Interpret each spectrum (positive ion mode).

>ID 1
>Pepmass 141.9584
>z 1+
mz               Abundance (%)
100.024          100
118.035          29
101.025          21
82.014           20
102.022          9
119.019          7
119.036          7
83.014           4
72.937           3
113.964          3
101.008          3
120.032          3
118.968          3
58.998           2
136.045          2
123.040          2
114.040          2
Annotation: Reads as inorganic or metal-containing ion. This scan alone may not settle the call. Eluted at 14 s.

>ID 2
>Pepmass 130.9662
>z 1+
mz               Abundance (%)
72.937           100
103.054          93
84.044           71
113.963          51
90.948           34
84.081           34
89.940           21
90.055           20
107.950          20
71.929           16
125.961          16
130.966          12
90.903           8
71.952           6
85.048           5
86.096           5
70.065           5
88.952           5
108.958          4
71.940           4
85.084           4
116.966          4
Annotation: Reads as iron adduct ion (FeC2H5NO2+). Eluted at 30 s.

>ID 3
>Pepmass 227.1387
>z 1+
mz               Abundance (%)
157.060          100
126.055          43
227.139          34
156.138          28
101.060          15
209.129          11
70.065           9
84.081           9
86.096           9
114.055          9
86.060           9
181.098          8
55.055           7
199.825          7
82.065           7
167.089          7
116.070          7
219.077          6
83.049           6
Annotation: Precursor loses H2O to 209.129. Assigned ions: 157.060 C6H9N2O3+, 126.055 C6H8NO2+. [M+H]+ of C11H18N2O3; a weak lead is pentobarbital, CCCC(C)C1(CC)C(=O)NC(=O)NC1=O or something close to it. Eluted at 34 s.
Structure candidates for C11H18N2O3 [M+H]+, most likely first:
pentobarbital, CCCC(C)C1(CC)C(=O)NC(=O)NC1=O 0.44
Amobarbital, CCC1(CCC(C)C)C(=O)N=C(O)NC1=O 0.22
5-ethyl-5-pentan-3-yl-1,3-diazinane-2,4,6-trione, CCC(CC)C1(CC)C(=O)NC(=O)NC1=O 0.05
1,5-dimethyl-5-pentan-2-yl-1,3-diazinane-2,4,6-trione, CCCC(C)C1(C)C(=O)NC(=O)N(C)C1=O 0.04
not listed 0.25

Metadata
Organism or sample type: Rattus norvegicus
Acquired on: Q Exactive
Extract: 50% MeOH
Setting: site MI
Material: cecum
Method: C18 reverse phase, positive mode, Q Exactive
Project: CMI - SEED - Cecum Metabolomics
